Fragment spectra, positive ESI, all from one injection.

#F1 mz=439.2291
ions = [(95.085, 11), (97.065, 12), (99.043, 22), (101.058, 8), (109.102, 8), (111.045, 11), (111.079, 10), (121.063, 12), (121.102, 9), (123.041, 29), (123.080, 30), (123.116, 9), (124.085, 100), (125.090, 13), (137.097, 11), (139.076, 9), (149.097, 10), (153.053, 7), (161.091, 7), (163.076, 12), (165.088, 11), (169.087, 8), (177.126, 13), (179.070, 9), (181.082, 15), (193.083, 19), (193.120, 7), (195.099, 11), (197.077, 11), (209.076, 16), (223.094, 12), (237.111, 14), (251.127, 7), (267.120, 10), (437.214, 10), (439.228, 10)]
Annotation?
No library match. No confident formula. Fragments with one fitting formula: 161.091 C6H13N2O3+, 123.116 C9H15+, 97.065 C6H9O+, 95.085 C7H11+. RT 713 s.

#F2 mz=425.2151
ions = [(95.085, 17, "C7H11+"), (97.064, 23, "C6H9O+"), (109.100, 16, "C8H13+"), (111.082, 21), (113.058, 10), (115.074, 10), (123.042, 26), (123.079, 43), (123.117, 8, "C9H15+"), (124.086, 100), (125.093, 18, "C6H14NaO+"), (133.101, 9, "C10H13+"), (135.080, 9, "C9H11O+"), (137.059, 9), (137.094, 22, "C7H14NaO+"), (139.073, 11, "C6H12NaO2+"), (149.096, 10, "C10H13O+"), (151.147, 9, "C11H19+"), (163.110, 10), (165.090, 11, "C10H13O2+"), (179.066, 17), (179.104, 13, "C9H16NaO2+"), (181.081, 14), (183.062, 14, "C7H12NaO4+"), (193.083, 19), (207.102, 10, "C12H15O3+"), (209.076, 13), (221.112, 9), (223.091, 13), (235.127, 11), (237.106, 15), (251.083, 8), (267.118, 12, "C12H20NaO5+"), (293.138, 9), (295.148, 10), (425.209, 16)]
Identity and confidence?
Likely formula C20H34O8 ([M+Na]+, ion C20H34NaO8+). This scan alone may not settle the call. RT 715 s.

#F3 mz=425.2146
ions = [(95.084, 12), (97.064, 21, "C6H9O+"), (107.086, 10, "C8H11+"), (109.063, 15), (111.080, 14, "C7H11O+"), (113.057, 14, "C4H10NaO2+"), (121.063, 10, "C6H10NaO+"), (121.100, 11), (123.040, 23), (123.080, 51), (123.117, 12, "C9H15+"), (124.086, 100), (125.091, 15), (137.058, 13), (137.097, 23), (139.072, 13, "C6H12NaO2+"), (151.148, 10, "C11H19+"), (163.072, 10, "C8H12NaO2+"), (165.089, 12, "C10H13O2+"), (169.085, 11, "C9H13O3+"), (175.148, 10, "C13H19+"), (177.090, 17, "C11H13O2+"), (179.106, 14, "C11H15O2+"), (181.082, 12), (193.083, 10), (195.100, 14), (209.077, 20), (223.097, 12), (237.108, 18), (251.122, 11), (255.119, 15), (277.140, 11, "C14H22NaO4+"), (293.136, 15, "C14H22NaO5+"), (295.148, 15), (423.233, 11), (425.213, 10, "C20H34NaO8+ (precursor)")]
What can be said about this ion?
Likely formula C20H34O8 ([M+Na]+, ion C20H34NaO8+). This scan alone may not settle the call. RT 717 s.

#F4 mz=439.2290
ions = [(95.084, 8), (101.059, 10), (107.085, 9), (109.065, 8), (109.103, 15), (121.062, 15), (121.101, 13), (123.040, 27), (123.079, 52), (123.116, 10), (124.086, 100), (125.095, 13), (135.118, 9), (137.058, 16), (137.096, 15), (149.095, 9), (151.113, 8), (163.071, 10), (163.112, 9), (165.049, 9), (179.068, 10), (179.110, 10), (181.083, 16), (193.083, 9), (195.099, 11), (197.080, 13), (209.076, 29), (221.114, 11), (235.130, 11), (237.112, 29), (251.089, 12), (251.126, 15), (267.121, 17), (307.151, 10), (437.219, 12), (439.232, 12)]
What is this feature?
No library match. No confident formula. Fragments with one fitting formula: 163.112 C11H15O+, 137.096 C9H13O+, 124.086 C6H10N3+, 123.116 C9H15+, 109.065 C7H9O+, 107.085 C8H11+, 95.084 C7H11+. RT 719 s.

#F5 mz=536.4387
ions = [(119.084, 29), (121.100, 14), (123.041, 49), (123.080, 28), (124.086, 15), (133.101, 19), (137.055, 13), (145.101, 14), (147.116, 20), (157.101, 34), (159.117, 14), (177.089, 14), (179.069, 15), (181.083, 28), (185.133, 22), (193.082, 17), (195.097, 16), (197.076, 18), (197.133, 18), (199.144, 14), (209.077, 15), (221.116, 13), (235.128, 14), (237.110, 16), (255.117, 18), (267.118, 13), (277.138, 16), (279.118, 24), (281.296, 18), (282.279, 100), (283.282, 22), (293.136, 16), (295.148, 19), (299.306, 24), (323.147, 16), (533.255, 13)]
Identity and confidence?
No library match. No confident formula. Fragments with one fitting formula: 157.101 C12H13+, 147.116 C11H15+, 145.101 C11H13+, 133.101 C10H13+, 124.086 C6H10N3+, 119.084 C9H11+. RT 732 s.

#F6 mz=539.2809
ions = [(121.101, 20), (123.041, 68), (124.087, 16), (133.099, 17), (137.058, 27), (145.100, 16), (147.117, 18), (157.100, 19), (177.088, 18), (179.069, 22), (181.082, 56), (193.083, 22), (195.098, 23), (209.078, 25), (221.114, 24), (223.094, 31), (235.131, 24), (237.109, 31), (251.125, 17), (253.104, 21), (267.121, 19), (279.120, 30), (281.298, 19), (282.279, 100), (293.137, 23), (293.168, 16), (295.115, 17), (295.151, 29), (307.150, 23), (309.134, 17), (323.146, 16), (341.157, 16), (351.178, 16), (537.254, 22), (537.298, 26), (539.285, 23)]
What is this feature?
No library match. No confident formula. Fragments with one fitting formula: 157.100 C12H13+, 147.117 C11H15+, 145.100 C11H13+. RT 734 s.

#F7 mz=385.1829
ions = [(97.067, 7), (99.043, 7, "C5H7O2+"), (109.063, 10), (121.062, 24, "C6H10NaO+"), (123.041, 47), (123.079, 13), (124.086, 7), (125.021, 11, "C4H6NaO3+"), (137.056, 14), (137.095, 12, "C9H13O+"), (138.064, 10), (139.076, 8), (161.095, 8, "C11H13O+"), (164.080, 7), (165.051, 11, "C7H10NaO3+"), (179.069, 20, "C10H11O3+"), (179.103, 10, "C9H16NaO2+"), (181.082, 37), (183.062, 79, "C7H12NaO4+"), (193.083, 9), (195.097, 19), (197.078, 24), (209.076, 14), (223.095, 16), (225.072, 13, "C9H14NaO5+"), (237.111, 23), (251.123, 13), (253.106, 15), (253.138, 7), (255.119, 100), (256.125, 12), (295.149, 11), (311.152, 7), (383.202, 11), (383.235, 7), (385.181, 16, "C17H30NaO8+ (precursor)")]
Which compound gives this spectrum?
Best ion formula, uncertain: C17H30NaO8+. RT 736 s.

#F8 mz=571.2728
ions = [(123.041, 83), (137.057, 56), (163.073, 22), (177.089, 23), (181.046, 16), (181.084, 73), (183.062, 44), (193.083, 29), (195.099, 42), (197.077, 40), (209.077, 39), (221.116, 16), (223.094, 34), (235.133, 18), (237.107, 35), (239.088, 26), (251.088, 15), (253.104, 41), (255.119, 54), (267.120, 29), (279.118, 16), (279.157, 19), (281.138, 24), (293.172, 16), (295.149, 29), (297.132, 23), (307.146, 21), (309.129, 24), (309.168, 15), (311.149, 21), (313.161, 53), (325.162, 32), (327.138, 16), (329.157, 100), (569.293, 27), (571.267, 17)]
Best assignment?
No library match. Tentative formulas, best first: C26H44NaO12+ (score 0.10, explains 91%). RT 747 s.

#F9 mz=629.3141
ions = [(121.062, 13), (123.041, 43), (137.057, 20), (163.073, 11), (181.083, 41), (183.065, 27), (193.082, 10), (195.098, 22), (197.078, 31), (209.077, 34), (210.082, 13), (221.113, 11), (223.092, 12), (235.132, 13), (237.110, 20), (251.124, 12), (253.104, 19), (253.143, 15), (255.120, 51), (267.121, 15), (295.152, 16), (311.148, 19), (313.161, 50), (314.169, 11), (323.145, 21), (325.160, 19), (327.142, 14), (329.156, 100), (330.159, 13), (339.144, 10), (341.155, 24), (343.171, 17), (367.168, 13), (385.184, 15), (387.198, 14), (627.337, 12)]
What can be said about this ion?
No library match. Tentative formulas, best first: C29H50NaO13+ (score 0.25, explains 100%). RT 747 s.

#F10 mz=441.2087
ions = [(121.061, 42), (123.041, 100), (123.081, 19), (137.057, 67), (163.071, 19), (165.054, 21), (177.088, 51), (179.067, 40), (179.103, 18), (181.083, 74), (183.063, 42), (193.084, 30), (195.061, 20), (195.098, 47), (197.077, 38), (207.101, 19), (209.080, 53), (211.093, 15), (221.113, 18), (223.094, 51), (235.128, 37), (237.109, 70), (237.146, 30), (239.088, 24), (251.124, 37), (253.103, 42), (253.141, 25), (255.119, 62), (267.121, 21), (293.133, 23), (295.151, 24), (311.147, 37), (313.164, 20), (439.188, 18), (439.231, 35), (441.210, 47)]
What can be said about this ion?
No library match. Tentative formulas, best first: C20H34NaO9+ (score 0.16, explains 87%). Losses from the precursor: C6H10O4 to 295.151. RT 759 s.

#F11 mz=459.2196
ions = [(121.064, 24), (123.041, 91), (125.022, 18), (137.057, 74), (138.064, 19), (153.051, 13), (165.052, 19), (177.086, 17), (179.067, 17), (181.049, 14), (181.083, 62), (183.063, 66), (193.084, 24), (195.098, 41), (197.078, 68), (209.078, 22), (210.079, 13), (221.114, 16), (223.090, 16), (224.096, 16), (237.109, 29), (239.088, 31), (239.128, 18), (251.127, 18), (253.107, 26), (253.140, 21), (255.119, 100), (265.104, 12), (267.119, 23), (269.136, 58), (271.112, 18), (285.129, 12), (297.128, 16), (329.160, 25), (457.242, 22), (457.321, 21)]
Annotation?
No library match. Tentative formulas, best first: C20H36NaO10+ (score 0.19, explains 84%). Fragments with one fitting formula: 121.064 C8H9O+. RT 763 s.

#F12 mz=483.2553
ions = [(123.041, 100), (137.057, 25), (163.072, 15, "C8H12NaO2+"), (177.087, 36, "C9H14NaO2+"), (179.068, 32, "C8H12NaO3+"), (179.104, 28, "C9H16NaO2+"), (181.082, 77), (183.062, 45, "C7H12NaO4+"), (193.084, 32), (195.099, 27), (197.078, 34), (207.099, 15, "C10H16NaO3+"), (209.077, 50), (221.111, 25), (223.093, 45, "C10H16NaO4+"), (235.131, 60, "C12H20NaO3+"), (237.108, 33), (239.086, 24), (251.124, 40, "C12H20NaO4+"), (253.099, 22), (253.143, 22, "C14H21O4+"), (255.118, 37), (267.121, 18, "C14H19O5+"), (277.142, 21), (279.122, 16), (281.135, 26, "C13H22NaO5+"), (293.135, 28, "C14H22NaO5+"), (295.150, 39, "C14H24NaO5+"), (297.129, 23, "C13H22NaO6+"), (309.127, 15), (309.167, 20), (351.181, 18), (353.190, 25, "C17H30NaO6+"), (481.240, 25), (481.275, 28), (483.254, 44, "C23H40NaO9+ (precursor)")]
Which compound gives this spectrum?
Best ion formula, uncertain: C23H40NaO9+. This scan alone may not settle the call. RT 763 s.

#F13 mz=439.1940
ions = [(121.061, 33, "C6H10NaO+"), (123.041, 100), (137.056, 37), (163.074, 21), (164.080, 19), (165.053, 19), (177.086, 18), (179.068, 24), (179.101, 16), (181.082, 53), (193.083, 40), (195.098, 21), (197.079, 27), (205.082, 17, "C10H14NaO3+"), (207.099, 19, "C10H16NaO3+"), (209.078, 83), (210.081, 17), (211.092, 21), (221.113, 19, "C11H18NaO3+"), (223.095, 34, "C12H15O4+"), (235.132, 26, "C14H19O3+"), (237.109, 36), (249.112, 24, "C14H17O4+"), (251.089, 30, "C11H16NaO5+"), (251.124, 35, "C12H20NaO4+"), (253.102, 26, "C11H18NaO5+"), (255.119, 30), (267.120, 37, "C12H20NaO5+"), (277.140, 23, "C14H22NaO4+"), (279.119, 22, "C13H20NaO5+"), (293.136, 22, "C14H22NaO5+"), (307.153, 17, "C17H23O5+"), (309.170, 20), (323.145, 18, "C15H24NaO6+"), (437.208, 39), (439.189, 17, "C20H32NaO9+ (precursor)")]
What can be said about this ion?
Best ion formula, uncertain: C20H32NaO9+. Another ion of the same compound would help confirm this. RT 765 s.

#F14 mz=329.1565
ions = [(80.022, 8), (95.044, 14), (97.066, 7), (109.064, 8, "C7H9O+"), (109.099, 5), (115.074, 5, "C6H11O2+"), (121.062, 16, "C6H10NaO+"), (123.041, 64), (124.048, 7), (125.021, 22), (137.056, 28), (138.063, 19), (139.075, 6, "C8H11O2+"), (163.076, 5, "C10H11O2+"), (165.051, 13, "C7H10NaO3+"), (179.065, 9), (181.084, 23), (182.084, 5), (183.061, 81, "C7H12NaO4+"), (195.100, 9), (197.078, 71), (223.093, 10, "C10H16NaO4+"), (225.076, 9), (237.112, 7), (239.088, 9, "C10H16NaO5+ (loss of C4H10O2)"), (255.120, 100), (256.123, 21), (327.176, 11), (329.157, 42, "C14H26NaO7+ (precursor)")]
Identity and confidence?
Likely formula C14H26O7 ([M+Na]+, ion C14H26NaO7+). This scan alone may not settle the call. RT 767 s.

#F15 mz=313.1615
ions = [(95.046, 10, "C4H8NaO+"), (121.062, 10, "C6H10NaO+"), (123.042, 22), (123.079, 7), (137.055, 6), (137.095, 5, "C9H13O+"), (138.064, 10), (151.071, 5), (165.053, 9, "C9H9O3+"), (165.084, 5), (166.053, 5), (179.067, 8, "C8H12NaO3+"), (181.083, 100), (182.086, 5), (183.062, 55, "C7H12NaO4+"), (195.103, 5), (196.098, 5), (223.091, 14), (235.128, 5, "C12H20NaO3+ (loss of C2H6O3)"), (237.107, 18), (253.143, 10, "C14H21O4+ (loss of H5NaO2)"), (255.118, 6), (281.139, 6), (283.111, 5), (311.144, 15), (311.183, 9), (313.161, 22, "C14H26NaO6+ (precursor)")]
Which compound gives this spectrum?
Likely formula C14H26O6 ([M+Na]+, ion C14H26NaO6+). RT 768 s.

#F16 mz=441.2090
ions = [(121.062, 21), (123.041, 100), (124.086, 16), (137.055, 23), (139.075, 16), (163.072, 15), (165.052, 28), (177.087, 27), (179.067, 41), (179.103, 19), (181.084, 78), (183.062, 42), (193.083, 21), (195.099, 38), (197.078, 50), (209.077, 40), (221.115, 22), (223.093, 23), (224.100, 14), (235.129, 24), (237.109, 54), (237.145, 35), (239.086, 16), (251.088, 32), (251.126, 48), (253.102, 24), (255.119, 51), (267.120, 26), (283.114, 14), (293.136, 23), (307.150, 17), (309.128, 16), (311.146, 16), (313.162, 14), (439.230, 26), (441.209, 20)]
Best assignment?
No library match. No confident formula. Fragments with one fitting formula: 124.086 C6H10N3+. RT 771 s.

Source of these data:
Organism listed for the study: Homo sapiens
Acquired on: maXis
Run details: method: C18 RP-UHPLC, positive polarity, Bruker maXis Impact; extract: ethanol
Dataset: CIAO C18-LC-MS/MS Positive Polarity
